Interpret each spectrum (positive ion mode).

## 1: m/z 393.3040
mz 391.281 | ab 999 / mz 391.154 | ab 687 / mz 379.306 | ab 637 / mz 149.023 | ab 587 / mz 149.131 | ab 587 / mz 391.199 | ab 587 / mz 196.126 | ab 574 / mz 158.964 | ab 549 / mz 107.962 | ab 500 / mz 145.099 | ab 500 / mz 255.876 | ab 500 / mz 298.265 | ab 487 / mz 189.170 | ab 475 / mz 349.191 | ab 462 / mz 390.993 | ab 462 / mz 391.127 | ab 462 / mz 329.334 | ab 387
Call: Tentative composition C24H41O4+. This scan alone may not settle the call. RT 10.3 min.

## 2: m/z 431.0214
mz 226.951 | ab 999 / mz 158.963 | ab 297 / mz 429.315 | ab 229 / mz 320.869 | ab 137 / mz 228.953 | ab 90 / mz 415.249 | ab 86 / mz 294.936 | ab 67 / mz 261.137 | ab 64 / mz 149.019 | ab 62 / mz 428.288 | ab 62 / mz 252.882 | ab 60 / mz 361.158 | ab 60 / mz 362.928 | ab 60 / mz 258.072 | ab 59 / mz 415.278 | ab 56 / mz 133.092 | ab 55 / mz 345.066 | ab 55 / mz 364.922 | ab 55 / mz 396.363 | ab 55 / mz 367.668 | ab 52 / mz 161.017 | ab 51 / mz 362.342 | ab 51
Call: Reads as inorganic or metal-containing ion. This scan alone may not settle the call. RT 10.8 min.

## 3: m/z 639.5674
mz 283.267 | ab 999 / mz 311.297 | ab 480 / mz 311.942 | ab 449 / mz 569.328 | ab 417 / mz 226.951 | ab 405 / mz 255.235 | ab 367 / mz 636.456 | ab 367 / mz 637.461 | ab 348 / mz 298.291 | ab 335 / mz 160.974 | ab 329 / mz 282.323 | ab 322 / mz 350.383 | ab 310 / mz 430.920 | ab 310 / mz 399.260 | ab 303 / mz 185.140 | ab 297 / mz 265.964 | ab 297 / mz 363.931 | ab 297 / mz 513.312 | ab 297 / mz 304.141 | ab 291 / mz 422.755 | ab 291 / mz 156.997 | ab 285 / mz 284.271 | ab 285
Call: Tentative composition C38H75N2O5+. This spectrum alone may not be enough to confirm it. RT 11.1 min.

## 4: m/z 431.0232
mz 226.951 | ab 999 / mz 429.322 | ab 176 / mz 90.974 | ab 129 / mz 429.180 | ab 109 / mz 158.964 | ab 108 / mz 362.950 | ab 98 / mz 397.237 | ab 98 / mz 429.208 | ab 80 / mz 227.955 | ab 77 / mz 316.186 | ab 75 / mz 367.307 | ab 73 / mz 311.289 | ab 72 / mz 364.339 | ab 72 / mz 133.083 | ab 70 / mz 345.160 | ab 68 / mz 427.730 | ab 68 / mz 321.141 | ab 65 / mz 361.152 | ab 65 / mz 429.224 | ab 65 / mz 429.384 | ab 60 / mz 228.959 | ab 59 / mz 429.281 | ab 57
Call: Reads as inorganic or metal-containing ion. This scan alone may not settle the call. RT 11.3 min.

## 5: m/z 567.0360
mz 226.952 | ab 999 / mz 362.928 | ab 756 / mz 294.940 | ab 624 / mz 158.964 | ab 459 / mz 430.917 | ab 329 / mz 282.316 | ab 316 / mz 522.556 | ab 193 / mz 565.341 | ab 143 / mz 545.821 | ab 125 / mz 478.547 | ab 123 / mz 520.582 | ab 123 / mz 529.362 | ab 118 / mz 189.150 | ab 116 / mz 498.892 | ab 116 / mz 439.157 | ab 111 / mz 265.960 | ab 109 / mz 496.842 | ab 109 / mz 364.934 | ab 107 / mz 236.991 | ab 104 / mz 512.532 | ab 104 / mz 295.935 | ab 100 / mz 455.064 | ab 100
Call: Reads as inorganic or metal-containing ion. This scan alone may not settle the call. RT 11.6 min.

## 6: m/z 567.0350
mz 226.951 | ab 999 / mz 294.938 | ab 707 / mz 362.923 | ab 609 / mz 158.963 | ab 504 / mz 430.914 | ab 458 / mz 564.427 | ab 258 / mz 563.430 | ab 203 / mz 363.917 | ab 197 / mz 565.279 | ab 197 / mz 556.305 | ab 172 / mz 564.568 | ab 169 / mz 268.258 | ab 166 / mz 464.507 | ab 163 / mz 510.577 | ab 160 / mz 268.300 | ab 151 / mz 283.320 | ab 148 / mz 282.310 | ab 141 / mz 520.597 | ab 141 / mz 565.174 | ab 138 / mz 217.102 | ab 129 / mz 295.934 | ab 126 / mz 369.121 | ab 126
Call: Reads as inorganic or metal-containing ion. This scan alone may not settle the call. RT 12.2 min.

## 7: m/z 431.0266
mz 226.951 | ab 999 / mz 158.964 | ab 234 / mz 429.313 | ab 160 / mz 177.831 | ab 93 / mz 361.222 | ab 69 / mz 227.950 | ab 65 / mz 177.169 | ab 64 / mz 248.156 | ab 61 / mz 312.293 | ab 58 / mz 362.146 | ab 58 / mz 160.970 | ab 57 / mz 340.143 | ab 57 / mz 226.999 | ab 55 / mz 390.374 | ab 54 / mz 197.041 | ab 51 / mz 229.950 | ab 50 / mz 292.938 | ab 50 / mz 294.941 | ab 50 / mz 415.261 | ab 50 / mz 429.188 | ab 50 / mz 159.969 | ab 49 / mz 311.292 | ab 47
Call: Reads as inorganic or metal-containing ion. This scan alone may not settle the call. RT 12.4 min.

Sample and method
Sample origin: Cyanobacteria
Mass spectrometer: maXis
Preparation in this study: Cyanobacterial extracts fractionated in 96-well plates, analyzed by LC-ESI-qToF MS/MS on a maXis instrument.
Method: LC-ESI-qToF MS/MS, maXis
Study: Cyanobacteria
Repository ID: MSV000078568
